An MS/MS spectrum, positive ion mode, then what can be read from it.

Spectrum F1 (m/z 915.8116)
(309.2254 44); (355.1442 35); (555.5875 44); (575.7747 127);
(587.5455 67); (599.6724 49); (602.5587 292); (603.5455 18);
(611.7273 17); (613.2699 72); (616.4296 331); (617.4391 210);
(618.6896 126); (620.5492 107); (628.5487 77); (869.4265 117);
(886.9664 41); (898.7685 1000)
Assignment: Tentative composition C57H107N2O6+. Another ion of the same compound would help confirm this. RT 23.6 min.

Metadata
Source: Mus musculus
Acquired on: LTQ-FT Thermo Scientific
Run details: material: hepatocyte lipid droplets; genotype: wild type; method: phospholipid positive mode LC-MS, FT-ICR; treatment: fed normal chow diet
Project: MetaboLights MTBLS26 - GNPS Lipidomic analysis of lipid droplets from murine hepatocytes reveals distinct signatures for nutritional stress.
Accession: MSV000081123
